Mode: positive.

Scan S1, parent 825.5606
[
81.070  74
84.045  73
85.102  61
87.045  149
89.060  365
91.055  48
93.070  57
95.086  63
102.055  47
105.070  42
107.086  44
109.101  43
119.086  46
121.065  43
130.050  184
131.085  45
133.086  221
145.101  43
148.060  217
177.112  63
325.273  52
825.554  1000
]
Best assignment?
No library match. Formula: undetermined. Small ions: 145.101 C11H13+, 131.085 C10H11+, 130.050 C5H8NO3+, 119.086 C9H11+, 109.101 C8H13+, 107.086 C8H11+, 105.070 C8H9+, 102.055 C4H8NO2+, 95.086 C7H11+, 93.070 C7H9+, 91.055 C7H7+, 89.060 C4H9O2+, 87.045 C4H7O2+, 85.102 C6H13+, 84.045 C4H6NO+, 81.070 C6H9+. Retention time: 5.4 min.

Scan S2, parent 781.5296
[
79.055  13 C6H7+
81.070  25 C6H9+
85.102  28 C6H13+
87.045  63 C4H7O2+
89.060  158 C4H9O2+
91.055  15 C7H7+
93.070  19 C7H9+
95.086  25 C7H11+
105.070  14 C8H9+
107.086  16 C8H11+
109.101  13 C8H13+
119.086  13 C9H11+
121.065  22 C8H9O+
121.101  13 C9H13+
131.070  14 C6H11O3+
133.086  96 C6H13O3+
133.101  13 C10H13+
147.080  12 C10H11O+
177.112  28 C8H17O4+
325.273  39
723.392  12
781.528  1000 precursor
]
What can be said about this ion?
Likely formula C38H78O14 ([M+Na]+, ion C38H78NaO14+). Class: Organooxygen compounds. This ion alone may not settle the call. Estimated probability 0.74. Retention time: 5.4 min.

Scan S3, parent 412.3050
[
81.070  45 C6H9+
83.086  32
84.045  459 C4H6NO+
95.086  50 C7H11+
102.055  310 C4H8NO2+
121.101  38
130.050  928 C5H8NO3+
131.053  59
135.117  35
148.060  1000 C5H10NO4+
149.064  58
265.252  40
]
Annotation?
Tentatively the lipid FA 18:1 amide of glutamic acid (C23H41NO5, [M+H]+). Estimated probability 0.52. Retention time: 5.4 min.

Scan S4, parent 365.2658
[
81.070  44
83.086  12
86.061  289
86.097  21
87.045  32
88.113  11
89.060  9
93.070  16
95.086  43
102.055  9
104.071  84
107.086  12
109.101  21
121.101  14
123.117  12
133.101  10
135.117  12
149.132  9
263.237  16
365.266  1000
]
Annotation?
Composition C20H38NaO4+; not identified further. This ion alone may not settle the call. Retention time: 5.5 min.

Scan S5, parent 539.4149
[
85.102  166 C6H13+
87.045  56 C4H7O2+
89.060  1000 C4H9O2+
90.063  46
117.091  49 C6H13O2+
133.086  452 C6H13O3+
134.089  30
177.112  117 C8H17O4+
241.216  98 C15H29O2+
]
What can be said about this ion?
Likely Octaethylene glycol monododecyl ether, CCCCCCCCCCCCOCCOCCOCCOCCOCCOCCOCCOCCO or a close isomer (C28H58O9, [M+H]+). Class: Organooxygen compounds. Estimated probability 0.76. Retention time: 5.5 min.
Candidates for C28H58O9 [M+H]+, with the chance of each: Octaethylene glycol monododecyl ether, CCCCCCCCCCCCOCCOCCOCCOCCOCCOCCOCCOCCO, p=0.76; something else, p=0.24

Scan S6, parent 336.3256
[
76.040  126
76.076  123 C3H10NO+
81.070  204 C6H9+
83.086  167 C6H11+
88.112  83 C5H14N+
93.070  63 C7H9+
95.086  227 C7H11+
97.102  131 C7H13+
107.086  61 C8H11+
109.101  155 C8H13+
119.087  54
121.101  72 C9H13+
123.117  83 C9H15+
133.101  55 C10H13+
142.123  83 C8H16NO+ (C14H26 lost)
147.117  54 C11H15+ (C11H27NO lost)
156.138  107 C9H18NO+ (C13H24 lost)
170.154  93 C10H20NO+ (C12H22 lost)
184.169  76 C11H22NO+ (C11H20 lost)
245.226  95
263.237  61 C18H31O+ (C4H11N lost)
336.326  1000 precursor
]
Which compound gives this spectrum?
Tentatively the lipid FA 22:2 amide (C22H41NO, [M+H]+). Estimated probability 0.68. Retention time: 5.5 min.

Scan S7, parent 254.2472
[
81.070  286 C6H9+ (C10H23NO lost)
83.086  568 C6H11+ (C10H21NO lost)
93.070  134 C7H9+ (C9H23NO lost)
95.086  308 C7H11+ (C9H21NO lost)
97.065  163 C6H9O+ (C10H23N lost)
97.102  441 C7H13+ (C9H19NO lost)
100.076  170 C5H10NO+ (C11H22 lost)
107.086  141 C8H11+ (C8H21NO lost)
109.101  204 C8H13+ (C8H19NO lost)
111.081  141 C7H11O+ (C9H21N lost)
111.117  153 C8H15+ (C8H17NO lost)
114.092  202 C6H12NO+ (C10H20 lost)
121.101  228 C9H13+ (C7H19NO lost)
123.117  166 C9H15+ (C7H17NO lost)
125.096  110 C8H13O+ (C8H19N lost)
128.107  124 C7H14NO+ (C9H18 lost)
135.117  292 C10H15+ (C6H17NO lost)
149.132  211
163.148  139
219.211  469 C16H27+ (H2O + NH3 lost)
237.221  347 C16H29O+ (NH3 lost)
254.247  1000 precursor
]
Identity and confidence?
Likely formula C16H31NO ([M+H]+, ion C16H32NO+). Class: Fatty Acyls. Estimated probability 0.73. Retention time: 5.5 min.

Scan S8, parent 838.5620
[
81.070  137 C6H9+
85.102  301 C6H13+
87.045  684 C4H7O2+
89.060  1000
91.055  147 C7H7+
93.070  159 C7H9+
95.086  147 C7H11+
107.086  130 C8H11+
121.065  234 C8H9O+
131.070  182 C6H11O3+
133.086  634
147.080  171 C10H11O+
177.112  179
205.107  137 C9H17O5+
247.205  322 C17H27O+
291.231  326 C19H31O2+
539.334  146
599.354  166
659.375  163
719.396  188
779.412  229
838.564  134 precursor
]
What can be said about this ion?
Tentative composition C46H80NO12+. This ion alone may not settle the call. Estimated probability 0.53. Retention time: 5.5 min.

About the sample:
Source: Homo sapiens
Mass spectrometer: Q Exactive
Preparation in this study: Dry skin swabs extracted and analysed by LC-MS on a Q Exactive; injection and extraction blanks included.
Material: skin swab, left hip (dry swab)
Time: 16 days since placement
Clinical group: post rupture
Dataset: Swabs from Forensics Body Decomposition Project
MassIVE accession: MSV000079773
